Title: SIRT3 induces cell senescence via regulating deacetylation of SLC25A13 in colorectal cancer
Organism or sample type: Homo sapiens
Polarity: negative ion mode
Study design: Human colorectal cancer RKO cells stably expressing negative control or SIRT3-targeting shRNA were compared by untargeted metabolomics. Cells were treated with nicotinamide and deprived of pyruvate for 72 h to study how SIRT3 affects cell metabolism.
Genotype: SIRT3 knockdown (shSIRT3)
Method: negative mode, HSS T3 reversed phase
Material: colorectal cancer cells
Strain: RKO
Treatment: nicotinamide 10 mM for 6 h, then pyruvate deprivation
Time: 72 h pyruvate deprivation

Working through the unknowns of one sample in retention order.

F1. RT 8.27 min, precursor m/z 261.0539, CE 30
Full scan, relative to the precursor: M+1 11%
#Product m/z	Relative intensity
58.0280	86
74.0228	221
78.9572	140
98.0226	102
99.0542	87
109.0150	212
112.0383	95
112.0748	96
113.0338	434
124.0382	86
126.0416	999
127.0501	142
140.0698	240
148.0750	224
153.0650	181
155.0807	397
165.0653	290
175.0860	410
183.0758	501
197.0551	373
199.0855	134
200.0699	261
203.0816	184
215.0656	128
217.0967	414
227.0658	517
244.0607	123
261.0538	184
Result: Ion formula C9H13N2O5S-; adduct and structure open. A better scan would help confirm this.

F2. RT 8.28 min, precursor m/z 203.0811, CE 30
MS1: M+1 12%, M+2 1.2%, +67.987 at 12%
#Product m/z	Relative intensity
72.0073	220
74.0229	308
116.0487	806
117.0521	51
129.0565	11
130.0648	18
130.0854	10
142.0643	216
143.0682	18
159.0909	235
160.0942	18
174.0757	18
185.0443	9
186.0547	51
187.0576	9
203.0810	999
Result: Ion formula C11H11N2O2-; adduct and structure open. A better scan would help confirm this.

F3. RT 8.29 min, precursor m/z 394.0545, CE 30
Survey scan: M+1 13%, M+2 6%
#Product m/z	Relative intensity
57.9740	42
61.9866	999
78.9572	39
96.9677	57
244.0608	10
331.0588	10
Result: Reads as inorganic or metal-containing ion. (p = 0.80)

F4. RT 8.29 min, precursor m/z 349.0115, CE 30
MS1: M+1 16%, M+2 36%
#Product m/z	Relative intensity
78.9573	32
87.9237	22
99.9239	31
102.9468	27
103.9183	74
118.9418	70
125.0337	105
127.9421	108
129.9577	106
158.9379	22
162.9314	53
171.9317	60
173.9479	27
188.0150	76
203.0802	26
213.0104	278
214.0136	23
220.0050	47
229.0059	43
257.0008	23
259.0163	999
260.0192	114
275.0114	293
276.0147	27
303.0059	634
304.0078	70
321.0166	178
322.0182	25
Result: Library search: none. Formula: undetermined. Neutral losses: CO to 321.0166, CH2O2 to 303.0059, C2H2O3 to 275.0114.

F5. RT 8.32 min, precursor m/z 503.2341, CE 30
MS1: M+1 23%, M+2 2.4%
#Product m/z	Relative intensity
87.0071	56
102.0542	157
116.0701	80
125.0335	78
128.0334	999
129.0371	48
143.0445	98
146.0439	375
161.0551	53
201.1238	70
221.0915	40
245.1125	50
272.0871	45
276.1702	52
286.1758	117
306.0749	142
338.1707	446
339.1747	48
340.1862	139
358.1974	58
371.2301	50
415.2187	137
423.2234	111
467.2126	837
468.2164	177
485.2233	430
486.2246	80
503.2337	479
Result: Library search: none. Formula: undetermined. Neutral losses: H2O to 485.2233, 2 H2O to 467.2126.

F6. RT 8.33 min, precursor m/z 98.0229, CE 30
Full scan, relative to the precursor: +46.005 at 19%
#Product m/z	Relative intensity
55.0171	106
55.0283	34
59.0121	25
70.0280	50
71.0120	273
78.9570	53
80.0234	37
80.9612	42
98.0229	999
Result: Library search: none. Formula: undetermined. Neutral losses: HCN to 71.0120, CO to 70.0280, HNCO to 55.0171.

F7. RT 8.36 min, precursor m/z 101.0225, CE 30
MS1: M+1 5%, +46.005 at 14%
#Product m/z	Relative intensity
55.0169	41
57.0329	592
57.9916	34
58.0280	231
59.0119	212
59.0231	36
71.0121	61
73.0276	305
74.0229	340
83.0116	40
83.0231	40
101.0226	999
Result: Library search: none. Formula: undetermined. Neutral losses: CO to 73.0276, CH2O to 71.0121, C2H2O to 59.0119, CO2 to 57.0329.

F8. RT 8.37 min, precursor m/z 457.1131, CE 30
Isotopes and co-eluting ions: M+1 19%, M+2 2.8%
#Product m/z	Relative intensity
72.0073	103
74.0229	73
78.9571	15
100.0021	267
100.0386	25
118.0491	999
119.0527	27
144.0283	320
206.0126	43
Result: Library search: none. Formula: undetermined.

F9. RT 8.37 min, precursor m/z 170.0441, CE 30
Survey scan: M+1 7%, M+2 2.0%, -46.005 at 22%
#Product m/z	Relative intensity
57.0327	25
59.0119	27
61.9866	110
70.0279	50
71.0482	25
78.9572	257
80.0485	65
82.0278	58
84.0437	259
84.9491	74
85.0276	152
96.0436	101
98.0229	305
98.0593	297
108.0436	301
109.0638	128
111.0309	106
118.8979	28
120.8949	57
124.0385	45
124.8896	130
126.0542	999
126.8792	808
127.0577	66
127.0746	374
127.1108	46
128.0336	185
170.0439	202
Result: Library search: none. Formula: undetermined. Neutral losses: C2H2O to 128.0336, CO2 to 126.0542, C2H2O3 to 96.0436, C3H2O3 to 84.0437.

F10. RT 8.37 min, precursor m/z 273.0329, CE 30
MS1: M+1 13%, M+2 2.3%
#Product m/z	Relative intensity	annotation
82.0278	12
99.9236	8
130.0854	13
138.0541	47
193.0755	252	C13H9N2- (*c1ccc2nc(-c3ccccc3)[nH]c2c1)
194.0793	24
273.0329	999	C13H9N2O3S- (precursor)
Result: [M-H]- of C13H10N2O3S, probably Ensulizole, O=S(=O)(O)c1ccc2nc(-c3ccccc3)[nH]c2c1. A better scan would help confirm this. (p = 0.84).
Candidates for C13H10N2O3S [M-H]-, with the chance of each: Ensulizole, O=S(=O)(O)c1ccc2nc(-c3ccccc3)[nH]c2c1 (0.84) | other (0.16)

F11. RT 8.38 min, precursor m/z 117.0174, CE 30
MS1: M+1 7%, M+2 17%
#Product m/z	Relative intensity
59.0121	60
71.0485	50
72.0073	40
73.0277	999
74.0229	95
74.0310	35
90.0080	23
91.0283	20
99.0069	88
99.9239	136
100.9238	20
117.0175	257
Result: Reads as inorganic or metal-containing ion. A better scan would help confirm this. (p = 0.78)

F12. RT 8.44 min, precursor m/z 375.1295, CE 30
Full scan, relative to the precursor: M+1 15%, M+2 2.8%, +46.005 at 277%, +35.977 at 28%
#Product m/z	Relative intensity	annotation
212.0814	109	C12H10N3O-
241.0716	74	C12H9N4O2- (*n1c2nc(=O)[nH]c(=O)c-2nc2cc(C)c(C)cc21)
255.0875	999	C13H11N4O2- (*Cn1c2nc(=O)[nH]c(=O)c-2nc2cc(C)c(C)cc21)
256.0907	101
375.1292	70	C17H19N4O6- (precursor)
Result: [M-H]- of C17H20N4O6, probably Riboflavin, Cc1cc2nc3c(=O)[nH]c(=O)nc-3n(CC(O)C(O)C(O)CO)c2cc1C. (p = 0.79).
Candidates for C17H20N4O6 [M-H]-, with the chance of each: Riboflavin, Cc1cc2nc3c(=O)[nH]c(=O)nc-3n(CC(O)C(O)C(O)CO)c2cc1C (0.79) | Cc1cc(CC(O)C(O)C(O)CO)c2nc3[nH]c(=O)[nH]c(=O)c3nc2c1C (0.07) | Cc1cc2nc(-c3nnco3)c(=O)n(CC(O)C(O)C(O)CO)c2cc1C (0.04) | other (0.10)

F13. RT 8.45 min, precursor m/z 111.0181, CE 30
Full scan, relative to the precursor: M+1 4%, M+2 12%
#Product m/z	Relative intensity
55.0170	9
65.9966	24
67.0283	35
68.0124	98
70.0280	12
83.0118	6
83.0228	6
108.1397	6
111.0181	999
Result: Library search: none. Formula: undetermined. Neutral losses: HNCO to 68.0124, CO2 to 67.0283, CH3NO to 65.9966.

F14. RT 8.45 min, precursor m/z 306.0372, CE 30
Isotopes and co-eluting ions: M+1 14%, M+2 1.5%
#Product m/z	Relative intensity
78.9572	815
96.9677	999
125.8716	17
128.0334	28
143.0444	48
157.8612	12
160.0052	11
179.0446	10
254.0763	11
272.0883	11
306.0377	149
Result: C10H13NO8P-; most likely C10H14NO8P as [M-H]-. No structure assigned. Much of the strong signal is not assigned to this ion.

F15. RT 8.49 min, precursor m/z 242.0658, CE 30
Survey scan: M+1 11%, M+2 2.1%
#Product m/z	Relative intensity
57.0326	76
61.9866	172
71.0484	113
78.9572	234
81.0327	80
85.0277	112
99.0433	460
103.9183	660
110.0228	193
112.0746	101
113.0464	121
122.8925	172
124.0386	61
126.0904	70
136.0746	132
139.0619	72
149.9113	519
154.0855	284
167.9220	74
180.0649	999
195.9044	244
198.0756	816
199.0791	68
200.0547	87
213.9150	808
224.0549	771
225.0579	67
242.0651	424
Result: Best ion formula, uncertain: C10H12NO6-.

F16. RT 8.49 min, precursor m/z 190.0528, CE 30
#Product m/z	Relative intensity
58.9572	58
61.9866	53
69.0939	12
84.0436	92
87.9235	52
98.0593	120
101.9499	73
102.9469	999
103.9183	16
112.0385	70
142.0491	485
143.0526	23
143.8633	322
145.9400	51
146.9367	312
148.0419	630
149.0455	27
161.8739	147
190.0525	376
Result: Best ion formula, uncertain: C7H12NO3S-. A better scan would help confirm this. Much of the strong signal is not assigned to this ion. The spectrum may be mixed.

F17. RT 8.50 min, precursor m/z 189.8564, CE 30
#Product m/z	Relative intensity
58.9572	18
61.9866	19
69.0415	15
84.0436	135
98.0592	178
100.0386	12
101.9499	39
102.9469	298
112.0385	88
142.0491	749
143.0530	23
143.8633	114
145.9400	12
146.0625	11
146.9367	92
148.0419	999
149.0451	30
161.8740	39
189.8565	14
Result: Reads as inorganic or metal-containing ion. A better scan would help confirm this. (p = 0.78) The spectrum may be mixed.

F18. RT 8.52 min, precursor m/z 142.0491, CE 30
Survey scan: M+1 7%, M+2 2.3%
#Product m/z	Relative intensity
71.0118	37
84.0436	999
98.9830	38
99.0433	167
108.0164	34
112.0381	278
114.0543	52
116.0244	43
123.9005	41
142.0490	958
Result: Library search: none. Formula: undetermined. Neutral losses: CH2O to 112.0381, HNCO to 99.0433.

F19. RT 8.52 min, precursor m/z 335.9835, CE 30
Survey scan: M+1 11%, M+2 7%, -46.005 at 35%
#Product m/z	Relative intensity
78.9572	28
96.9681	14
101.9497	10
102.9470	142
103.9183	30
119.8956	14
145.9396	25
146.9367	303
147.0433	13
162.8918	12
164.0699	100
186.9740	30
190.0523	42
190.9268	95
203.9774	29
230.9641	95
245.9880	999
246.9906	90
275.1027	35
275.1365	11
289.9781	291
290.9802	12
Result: Reads as inorganic or metal-containing ion. (p = 0.80)
